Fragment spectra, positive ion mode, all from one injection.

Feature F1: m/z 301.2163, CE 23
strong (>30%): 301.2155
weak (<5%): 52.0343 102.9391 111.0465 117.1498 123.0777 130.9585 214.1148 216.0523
Best ion formula, uncertain: C20H29O2+. A better scan would help confirm this. The spectrum may be mixed. Eluted at 3.1 min.

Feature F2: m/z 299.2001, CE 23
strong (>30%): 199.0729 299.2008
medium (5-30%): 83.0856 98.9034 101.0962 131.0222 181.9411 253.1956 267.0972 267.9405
Best ion formula, uncertain: C20H27O2+. A better scan would help confirm this. The spectrum may be mixed. Eluted at 3.3 min.

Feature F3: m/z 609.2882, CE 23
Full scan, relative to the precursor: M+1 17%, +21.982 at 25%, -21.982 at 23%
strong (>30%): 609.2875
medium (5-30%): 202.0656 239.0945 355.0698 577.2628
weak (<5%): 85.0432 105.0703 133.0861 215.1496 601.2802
Mass differences fit CH4O to 577.2628. Eluted at 3.3 min.

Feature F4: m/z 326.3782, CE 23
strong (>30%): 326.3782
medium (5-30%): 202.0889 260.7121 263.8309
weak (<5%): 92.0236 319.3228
Best ion formula, uncertain: C22H48N+. Eluted at 3.5 min.

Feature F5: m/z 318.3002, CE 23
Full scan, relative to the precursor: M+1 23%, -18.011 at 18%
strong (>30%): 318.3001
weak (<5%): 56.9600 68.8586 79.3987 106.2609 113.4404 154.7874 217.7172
Best ion formula, uncertain: C18H40NO3+. Another ion of the same compound would help confirm this. Eluted at 3.7 min.

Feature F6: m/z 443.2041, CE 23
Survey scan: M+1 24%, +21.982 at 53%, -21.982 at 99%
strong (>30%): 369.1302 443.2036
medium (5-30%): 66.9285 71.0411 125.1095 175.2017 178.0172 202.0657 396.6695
Best ion formula, uncertain: C23H32NaO7+. A better scan would help confirm this. Confidence 0.70. Eluted at 3.7 min.
Structure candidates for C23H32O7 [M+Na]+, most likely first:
- CC(C)COC(=O)C1C(=O)CC(C)(O)C(C(=O)OCC(C)C)C1c1ccc(O)cc1 13%
- CC(C)COC(=O)C1C(=O)CC(C)(O)C(C(=O)OCC(C)C)C1c1cccc(O)c1 4%
- not listed 83%
Annotated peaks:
- 369.1302 C19H22NaO6+ loss of C4H10O
- 443.2036 C23H32NaO7+ precursor

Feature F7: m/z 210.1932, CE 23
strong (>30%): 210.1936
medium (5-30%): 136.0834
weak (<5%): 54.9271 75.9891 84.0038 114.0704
The ion is C14H25O+. The selected precursor is its M+1 isotope peak. Eluted at 3.8 min.

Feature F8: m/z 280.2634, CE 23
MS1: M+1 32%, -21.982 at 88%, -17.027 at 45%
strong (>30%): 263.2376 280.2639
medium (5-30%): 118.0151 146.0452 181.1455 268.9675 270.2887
Likely formula C18H33NO ([M+H]+, ion C18H34NO+). Eluted at 3.8 min.

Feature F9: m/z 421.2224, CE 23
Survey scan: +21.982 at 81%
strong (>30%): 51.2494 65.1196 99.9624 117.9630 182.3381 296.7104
Best ion formula, uncertain: C23H33O7+. Another ion of the same compound would help confirm this. Some main peaks are unassigned, so the spectrum may be mixed. Eluted at 3.9 min.

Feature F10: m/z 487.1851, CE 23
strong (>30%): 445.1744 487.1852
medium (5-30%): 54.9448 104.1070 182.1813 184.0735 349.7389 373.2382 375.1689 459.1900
Mass differences fit CO to 459.1900, C2H2O to 445.1744. Eluted at 4.1 min.

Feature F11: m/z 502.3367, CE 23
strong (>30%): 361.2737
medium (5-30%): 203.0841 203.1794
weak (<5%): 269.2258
Tentative formulas, best first: C26H48NO8+ (score 0.40, explains 54%). The spectrum may be mixed. Eluted at 4.1 min.

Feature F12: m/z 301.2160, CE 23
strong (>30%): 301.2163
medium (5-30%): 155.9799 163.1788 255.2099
The ion is C20H29O2+. Eluted at 4.1 min.

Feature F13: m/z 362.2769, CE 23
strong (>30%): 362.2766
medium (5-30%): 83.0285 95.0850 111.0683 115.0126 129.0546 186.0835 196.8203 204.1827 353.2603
The ion is C23H37O3+. The selected precursor is its M+1 isotope peak. The spectrum may be mixed. Eluted at 4.1 min.

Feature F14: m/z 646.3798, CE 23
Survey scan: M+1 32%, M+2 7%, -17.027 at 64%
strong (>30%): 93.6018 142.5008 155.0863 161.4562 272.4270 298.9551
Best ion formula, uncertain: C32H56NO12+. Another ion of the same compound would help confirm this. Some main peaks are unassigned, so the spectrum may be mixed. Eluted at 4.3 min.

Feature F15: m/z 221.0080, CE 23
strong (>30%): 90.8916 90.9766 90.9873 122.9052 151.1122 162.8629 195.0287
Likely inorganic or metal-containing ion. Confidence 0.65. Eluted at 4.3 min.

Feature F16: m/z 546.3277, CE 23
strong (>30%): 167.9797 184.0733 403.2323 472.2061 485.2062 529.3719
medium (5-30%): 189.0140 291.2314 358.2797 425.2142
Unknown. The spectrum may be mixed. Eluted at 4.3 min.

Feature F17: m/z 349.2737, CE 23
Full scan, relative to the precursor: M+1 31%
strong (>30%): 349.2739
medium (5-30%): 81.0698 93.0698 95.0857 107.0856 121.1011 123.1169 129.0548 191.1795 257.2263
Best ion formula, uncertain: C22H37O3+. Confidence 0.89. Eluted at 4.4 min.
Annotated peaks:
- 81.0698 C6H9+
- 93.0698 C7H9+
- 95.0857 C7H11+
- 107.0856 C8H11+
- 121.1011 C9H13+
- 123.1169 C9H15+
- 129.0548 C6H9O3+
- 191.1795 C14H23+ loss of C8H14O3
- 257.2263 C19H29+ loss of C3H8O3
- 349.2739 C22H37O3+ precursor

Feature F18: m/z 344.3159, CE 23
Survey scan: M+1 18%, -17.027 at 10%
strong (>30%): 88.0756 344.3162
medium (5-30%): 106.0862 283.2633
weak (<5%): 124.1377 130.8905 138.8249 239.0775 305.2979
Tentatively N,N-bis(2-hydroxyethyl)hexadecanamide, CCCCCCCCCCCCCCCC(=O)N(CCO)CCO or a related isomer (C20H41NO3, [M+H]+). Confidence 0.63. Eluted at 4.4 min.
Structure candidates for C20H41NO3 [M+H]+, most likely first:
- N,N-bis(2-hydroxyethyl)hexadecanamide, CCCCCCCCCCCCCCCC(=O)N(CCO)CCO 63%
- 2-(2-hydroxyethylamino)ethyl hexadecanoate, CCCCCCCCCCCCCCCC(=O)OCCNCCO (in silico) 4%
- not listed 33%
Annotated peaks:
- 88.0756 C4H10NO+
- 106.0862 C4H12NO2+
- 283.2633 C18H35O2+ loss of C2H7NO
- 344.3162 C20H42NO3+ precursor

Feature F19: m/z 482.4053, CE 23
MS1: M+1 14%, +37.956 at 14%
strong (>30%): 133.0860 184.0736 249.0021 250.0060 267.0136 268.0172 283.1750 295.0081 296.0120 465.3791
Mass differences fit NH3 to 465.3791. Eluted at 4.4 min.

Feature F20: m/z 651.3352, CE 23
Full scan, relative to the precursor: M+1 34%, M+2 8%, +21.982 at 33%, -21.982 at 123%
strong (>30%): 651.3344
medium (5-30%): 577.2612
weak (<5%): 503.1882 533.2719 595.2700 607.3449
Best ion formula, uncertain: C32H52NaO12+. Confidence 0.51. Eluted at 4.4 min.
Annotated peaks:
- 533.2719 C27H42NaO9+ loss of C5H10O3
- 577.2612 C28H42NaO11+ loss of C4H10O
- 607.3449 C31H52NaO10+ loss of CO2
- 651.3344 C32H52NaO12+ precursor

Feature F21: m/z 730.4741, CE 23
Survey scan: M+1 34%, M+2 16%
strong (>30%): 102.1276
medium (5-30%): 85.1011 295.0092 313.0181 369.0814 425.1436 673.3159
Tentative formulas, best first: C38H68NO12+ (score 0.75, explains 58%). If C38H68NO12+: assigned ions: 369.0814 C16H17O10+, 313.0181 C12H9O10+, 295.0092 C12H7O9+, 102.1276 C6H16N+, 85.1011 C6H13+. Eluted at 4.4 min.

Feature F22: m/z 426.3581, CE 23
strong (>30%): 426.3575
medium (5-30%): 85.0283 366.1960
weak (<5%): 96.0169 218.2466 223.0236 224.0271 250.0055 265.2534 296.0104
Best ion formula, uncertain: C25H48NO4+. A better scan would help confirm this. The spectrum may be mixed. Eluted at 4.5 min.

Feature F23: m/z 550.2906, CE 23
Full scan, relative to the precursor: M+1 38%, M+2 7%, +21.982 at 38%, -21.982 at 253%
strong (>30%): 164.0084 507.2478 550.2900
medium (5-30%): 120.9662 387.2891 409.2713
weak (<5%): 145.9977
Likely formula C27H46NO7P ([M+Na]+, ion C27H46NNaO7P+). Confidence 0.98. Eluted at 4.5 min.
Annotated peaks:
- 145.9977 C2H6NNaO3P+
- 164.0084 C2H8NNaO4P+
- 387.2891 C25H39O3+ loss of C2H7NNaO4P
- 507.2478 C25H41NaO7P+ loss of C2H5N
- 550.2900 C27H46NNaO7P+ precursor

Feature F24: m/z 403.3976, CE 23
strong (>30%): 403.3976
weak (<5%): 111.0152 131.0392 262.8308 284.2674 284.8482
Best ion formula, uncertain: C24H52NO3+. The selected precursor is its M+1 isotope peak. The spectrum may be mixed. Eluted at 4.5 min.

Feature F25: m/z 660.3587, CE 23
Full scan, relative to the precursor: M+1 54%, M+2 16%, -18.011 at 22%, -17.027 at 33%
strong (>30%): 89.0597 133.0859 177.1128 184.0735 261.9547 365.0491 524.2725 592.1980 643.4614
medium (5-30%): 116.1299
Not annotated. Eluted at 4.5 min.

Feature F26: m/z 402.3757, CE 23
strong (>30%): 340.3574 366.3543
Best ion formula, uncertain: C24H50NO3+. The selected precursor is its M+2 isotope peak. Confidence 0.73. The spectrum may be mixed. Eluted at 4.6 min.

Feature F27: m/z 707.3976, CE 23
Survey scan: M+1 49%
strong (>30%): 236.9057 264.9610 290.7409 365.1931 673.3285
Best ion formula, uncertain: C36H60NaO12+. Eluted at 4.6 min.

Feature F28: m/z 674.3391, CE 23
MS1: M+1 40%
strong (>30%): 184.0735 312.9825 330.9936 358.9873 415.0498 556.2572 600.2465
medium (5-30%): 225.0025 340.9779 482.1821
No confident match or formula. Eluted at 4.7 min.

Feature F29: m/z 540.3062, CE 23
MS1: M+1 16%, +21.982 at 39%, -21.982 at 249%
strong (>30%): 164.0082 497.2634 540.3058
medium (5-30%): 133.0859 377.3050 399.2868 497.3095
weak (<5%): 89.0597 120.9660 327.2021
Best ion formula, uncertain: C26H48NNaO7P+. Eluted at 4.8 min.
Annotated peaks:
- 164.0082 C2H8NNaO4P+
- 377.3050 C24H41O3+ loss of C2H7NNaO4P
- 399.2868 C24H40NaO3+ loss of C2H8NO4P
- 497.2634 C24H43NaO7P+ loss of C2H5N
- 540.3058 C26H48NNaO7P+ precursor

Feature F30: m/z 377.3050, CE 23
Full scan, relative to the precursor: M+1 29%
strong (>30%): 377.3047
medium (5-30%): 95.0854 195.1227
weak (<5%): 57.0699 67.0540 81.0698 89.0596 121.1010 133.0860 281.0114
Best ion formula, uncertain: C24H41O3+. A better scan would help confirm this. Confidence 0.72. Eluted at 4.8 min.
Structure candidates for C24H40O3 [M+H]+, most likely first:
- CCC1CCC2C3CCC4CCCCC4(C)C3CC(OC(=O)COC)C12C 7%
- CC(CC(O)C(=O)O)C1CCC2C3CCC4CCCCC4(C)C3CCC12C 3%
- not listed 90%
Annotated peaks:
- 57.0699 C4H9+
- 67.0540 C5H7+
- 81.0698 C6H9+
- 95.0854 C7H11+
- 121.1010 C9H13+
- 377.3047 C24H41O3+ precursor

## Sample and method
Sample origin: Homo sapiens
MS platform: Thermo Orbitrap Exploris 240
Study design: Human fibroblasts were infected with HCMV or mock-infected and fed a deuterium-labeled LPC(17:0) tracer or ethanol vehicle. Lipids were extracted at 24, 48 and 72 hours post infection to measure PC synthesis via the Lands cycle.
Sample: treatment: HCMV infection (TB40/E-GFP); time: 72 hours post infection; material: cultured fibroblast cells; strain: HFF-hTERT fibroblasts; chromatography: Reversed phase; Phenomenex Kinetex C18 (100 x 2.1mm,2.6um)
Project: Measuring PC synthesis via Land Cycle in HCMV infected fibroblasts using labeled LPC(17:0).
